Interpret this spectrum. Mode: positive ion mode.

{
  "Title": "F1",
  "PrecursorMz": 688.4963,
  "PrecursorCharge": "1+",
  "msms": [[654.4802, 18.1], [653.4581, 29.1], [511.4100, 16.6], [483.3661, 28.9, "C28H51O6+"], [415.2408, 23.7], [397.2209, 34.7], [387.2100, 19.9], [369.1977, 25.7], [313.2786, 13.4, "C22H35N+•"], [299.0667, 17.5], [228.1342, 15.9], [227.1276, 100.0, "C12H19O4+"], [213.1121, 25.6, "C11H17O4+"], [200.2407, 22.9], [199.0999, 17.9, "C13H13NO+•"], [189.1120, 41.9, "C9H17O4+"], [171.1037, 17.8, "C12H13N+•"], [167.0576, 15.7, "C8H9NO3+•"], [151.0633, 25.0, "C8H9NO2+•"], [147.1189, 15.8], [143.0717, 14.6], [135.1187, 20.2], [125.0963, 54.5, "C8H13O+"], [123.1187, 15.7], [121.1030, 21.9], [119.0871, 15.4], [109.1014, 38.2, "C8H13+"], [107.0871, 24.7], [97.1026, 39.6], [95.0860, 54.4, "C7H11+"], [93.0713, 22.5], [91.0589, 17.7], [89.0611, 16.2], [85.1024, 13.6], [83.0861, 35.1, "C6H11+"], [81.0705, 38.1, "C6H9+"]]
}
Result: Best ion formula, uncertain: C37H70NO10+. This scan alone may not settle the call. tR 360 s.

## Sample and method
Source given for the study: Homo sapiens
Acquired on: Q Exactive
Preparation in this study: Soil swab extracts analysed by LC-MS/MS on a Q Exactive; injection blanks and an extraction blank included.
Treatment: corpse decomposition
Material: soil beneath corpse left hip
Time: 10 days since placement
Setting: pine forest
Health: post rupture
Data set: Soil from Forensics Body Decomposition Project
